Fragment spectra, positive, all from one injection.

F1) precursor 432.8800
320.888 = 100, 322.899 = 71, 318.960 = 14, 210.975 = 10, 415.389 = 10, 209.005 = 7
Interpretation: Likely inorganic or metal-containing ion. This scan alone may not settle the call. Estimated probability 0.78. Elutes at 30.7 min.

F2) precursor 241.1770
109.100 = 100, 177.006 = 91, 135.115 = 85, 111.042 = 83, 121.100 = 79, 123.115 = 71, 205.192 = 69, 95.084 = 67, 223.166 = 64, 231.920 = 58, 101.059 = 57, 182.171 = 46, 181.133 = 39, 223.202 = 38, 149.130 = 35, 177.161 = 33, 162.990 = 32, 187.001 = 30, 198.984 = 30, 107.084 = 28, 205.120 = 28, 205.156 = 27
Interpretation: Precursor loses H2O to 223.166, 2 H2O to 205.156, CH2O2 + H2O to 177.161. Elutes at 34.3 min.

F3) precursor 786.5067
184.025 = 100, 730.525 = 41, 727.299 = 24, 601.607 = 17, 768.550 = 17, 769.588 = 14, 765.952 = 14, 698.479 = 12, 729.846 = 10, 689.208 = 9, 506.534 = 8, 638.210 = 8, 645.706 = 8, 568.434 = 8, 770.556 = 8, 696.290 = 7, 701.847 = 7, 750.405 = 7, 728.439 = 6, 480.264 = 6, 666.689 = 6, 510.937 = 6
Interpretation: Tentative composition C45H73NO8P+. This ion alone may not settle the call. Elutes at 32.7 min.

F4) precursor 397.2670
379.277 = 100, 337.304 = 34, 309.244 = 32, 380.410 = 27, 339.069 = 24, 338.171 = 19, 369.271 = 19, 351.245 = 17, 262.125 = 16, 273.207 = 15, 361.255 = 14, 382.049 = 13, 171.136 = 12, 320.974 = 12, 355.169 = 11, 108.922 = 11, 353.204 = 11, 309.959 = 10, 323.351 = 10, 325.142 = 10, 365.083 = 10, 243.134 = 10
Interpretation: Precursor loses CO to 369.271. Elutes at 31.4 min.

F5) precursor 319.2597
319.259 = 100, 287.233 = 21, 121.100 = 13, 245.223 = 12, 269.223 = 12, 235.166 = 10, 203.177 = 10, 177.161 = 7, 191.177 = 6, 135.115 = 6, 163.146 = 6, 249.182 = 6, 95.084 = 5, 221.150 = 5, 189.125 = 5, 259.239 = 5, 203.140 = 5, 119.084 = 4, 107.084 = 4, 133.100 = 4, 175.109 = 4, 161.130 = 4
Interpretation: Precursor loses CH4O to 287.233, C2H4O2 to 259.239. Elutes at 32.8 min.

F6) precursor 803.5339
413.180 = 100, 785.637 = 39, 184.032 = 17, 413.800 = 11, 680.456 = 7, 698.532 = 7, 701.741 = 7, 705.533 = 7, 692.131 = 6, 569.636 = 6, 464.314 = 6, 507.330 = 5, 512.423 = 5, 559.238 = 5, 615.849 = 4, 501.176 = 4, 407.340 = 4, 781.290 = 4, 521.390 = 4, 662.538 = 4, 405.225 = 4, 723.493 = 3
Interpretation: Tentative composition C45H76N2O8P+. This scan alone may not settle the call. Elutes at 33.0 min.

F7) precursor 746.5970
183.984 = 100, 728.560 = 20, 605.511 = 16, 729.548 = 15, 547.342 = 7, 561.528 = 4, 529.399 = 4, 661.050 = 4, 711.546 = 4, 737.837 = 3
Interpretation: Ranked ion formulas (unconfirmed): C42H86NO5P2+ (score 0.09, explains 49%). Elutes at 29.7 min.

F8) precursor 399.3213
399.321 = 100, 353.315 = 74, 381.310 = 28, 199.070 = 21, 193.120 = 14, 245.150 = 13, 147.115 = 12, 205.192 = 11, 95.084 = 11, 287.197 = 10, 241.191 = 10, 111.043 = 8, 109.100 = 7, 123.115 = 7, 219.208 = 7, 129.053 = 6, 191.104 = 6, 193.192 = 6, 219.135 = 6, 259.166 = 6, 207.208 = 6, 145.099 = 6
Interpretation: Ranked ion formulas (unconfirmed): C22H43N2O4+ (score 0.90, explains 48%). If right, neutral C22H42N2O4, [M+H]+. Under C22H43N2O4+: peaks explained: 381.310 C22H41N2O3+, 353.315 C21H41N2O2+, 287.197 C14H27N2O4+, 259.166 C12H23N2O4+, 245.150 C11H21N2O4+, 241.191 C13H25N2O2+, 219.208 C11H27N2O2+, 205.192 C10H25N2O2+. Precursor loses H2O to 381.310, CH2O2 to 353.315. Elutes at 29.5 min.

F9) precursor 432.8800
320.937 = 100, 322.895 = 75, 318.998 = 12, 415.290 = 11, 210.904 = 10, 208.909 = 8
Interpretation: Likely inorganic or metal-containing ion. This scan alone may not settle the call. Estimated probability 0.75. Elutes at 29.6 min.

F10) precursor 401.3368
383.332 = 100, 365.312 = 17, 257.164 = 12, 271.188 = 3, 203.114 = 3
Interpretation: Tentative composition C22H45N2O4+. This scan alone may not settle the call. Elutes at 31.4 min.

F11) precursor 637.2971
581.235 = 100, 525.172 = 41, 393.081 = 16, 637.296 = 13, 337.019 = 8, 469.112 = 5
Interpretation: Ranked ion formulas (unconfirmed): C34H46NaO10+ (score 0.15, explains 93%). Precursor loses C4H8 to 581.235. Elutes at 33.5 min.

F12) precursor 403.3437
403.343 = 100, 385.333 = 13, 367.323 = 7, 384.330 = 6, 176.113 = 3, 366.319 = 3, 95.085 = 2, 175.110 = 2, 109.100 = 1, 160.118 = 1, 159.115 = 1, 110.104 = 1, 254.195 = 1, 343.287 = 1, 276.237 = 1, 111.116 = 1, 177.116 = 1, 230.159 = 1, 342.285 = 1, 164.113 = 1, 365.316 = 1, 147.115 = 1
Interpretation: Precursor loses H2O to 385.333, 2 H2O to 367.323. Elutes at 31.8 min.

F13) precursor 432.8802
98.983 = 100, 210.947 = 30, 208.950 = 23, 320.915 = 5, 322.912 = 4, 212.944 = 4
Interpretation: Likely inorganic or metal-containing ion. Estimated probability 0.80. Elutes at 33.8 min.

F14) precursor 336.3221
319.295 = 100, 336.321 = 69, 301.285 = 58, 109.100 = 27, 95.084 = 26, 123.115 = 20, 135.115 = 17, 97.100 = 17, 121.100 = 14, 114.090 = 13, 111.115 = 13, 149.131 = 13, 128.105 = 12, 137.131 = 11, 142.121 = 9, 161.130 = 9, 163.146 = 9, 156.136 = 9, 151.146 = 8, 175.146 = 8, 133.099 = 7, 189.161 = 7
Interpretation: Precursor loses NH3 to 319.295, H2O + NH3 to 301.285. Elutes at 32.5 min.

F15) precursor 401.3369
383.326 = 100 = C22H43N2O3+ (H2O lost), 401.337 = 52 = C22H45N2O4+ precursor, 311.290 = 11, 175.110 = 11, 365.316 = 8 = C22H41N2O2+ (2 H2O lost), 95.084 = 7, 312.294 = 6, 177.125 = 5, 207.208 = 3
Interpretation: Tentative composition C22H45N2O4+. The call may need more than this one scan. Estimated probability 0.59. Elutes at 29.6 min.

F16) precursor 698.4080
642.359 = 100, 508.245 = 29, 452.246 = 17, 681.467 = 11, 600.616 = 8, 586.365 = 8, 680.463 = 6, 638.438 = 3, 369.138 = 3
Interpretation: Ranked ion formulas (unconfirmed): C40H60NO7S+ (score 0.33, explains 64%). Elutes at 29.5 min.

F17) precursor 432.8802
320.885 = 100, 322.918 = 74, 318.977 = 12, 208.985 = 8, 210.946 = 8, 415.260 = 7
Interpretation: Likely inorganic or metal-containing ion. Estimated probability 0.80. Elutes at 34.8 min.

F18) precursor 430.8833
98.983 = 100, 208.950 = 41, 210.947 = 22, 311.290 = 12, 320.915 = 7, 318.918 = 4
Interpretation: Likely inorganic or metal-containing ion. Estimated probability 0.80. Elutes at 31.5 min.

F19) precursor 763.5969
578.579 = 100, 393.325 = 65, 546.301 = 55, 745.472 = 46, 622.536 = 15, 577.476 = 14, 754.517 = 13, 704.524 = 13 = C38H75NO8P+ (C3H9N lost), 746.360 = 12, 719.855 = 11, 328.237 = 10, 623.965 = 10, 370.182 = 10, 727.248 = 9, 184.014 = 9, 666.561 = 8 = C40H77NO4P+ (CH7NO4 lost), 747.136 = 7, 678.153 = 7, 718.852 = 7, 605.450 = 7, 706.315 = 7, 700.870 = 6
Interpretation: A weak lead: PC 33:1, C41H80NO8P, [M+NH4]+. Estimated probability 0.58. Elutes at 34.4 min.

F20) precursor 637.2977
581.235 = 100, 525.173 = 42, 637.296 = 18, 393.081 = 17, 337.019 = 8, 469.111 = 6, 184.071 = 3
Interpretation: Ranked ion formulas (unconfirmed): C34H46NaO10+ (score 0.22, explains 96%). Precursor loses C4H8 to 581.235. Elutes at 30.4 min.

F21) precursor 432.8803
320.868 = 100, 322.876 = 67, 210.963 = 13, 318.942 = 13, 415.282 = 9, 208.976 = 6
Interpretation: Likely inorganic or metal-containing ion. This scan alone may not settle the call. Estimated probability 0.71. Elutes at 32.1 min.

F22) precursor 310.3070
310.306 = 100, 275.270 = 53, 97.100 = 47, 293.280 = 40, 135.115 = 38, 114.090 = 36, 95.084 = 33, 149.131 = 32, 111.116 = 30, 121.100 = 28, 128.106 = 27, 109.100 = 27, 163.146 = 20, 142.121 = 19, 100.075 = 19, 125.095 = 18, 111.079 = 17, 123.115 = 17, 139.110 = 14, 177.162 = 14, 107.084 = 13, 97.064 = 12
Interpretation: Precursor loses NH3 to 293.280, H2O + NH3 to 275.270. Elutes at 30.6 min.

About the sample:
Organism: Homo sapiens
Mass spectrometer: LTQ Orbitrap Velos
Study design: Human Calu-3 lung cells were infected with pandemic H1N1 influenza virus (Cal04) or mock-infected, and lipids were profiled over a time course. Five biological replicates per condition and time point were collected.
Sample: extract: MPLEx chloroform/methanol, organic phase (lipids); treatment: pandemic H1N1 influenza virus (Cal04); method: lipidomics LC-MS/MS, positive mode, C18 column, LTQ Orbitrap Velos; material: cultured lung cells, lipid extract; time: 7 h; strain: Calu-3
Project: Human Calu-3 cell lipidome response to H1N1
Tags: omics, lipidomics, H7N9
Repository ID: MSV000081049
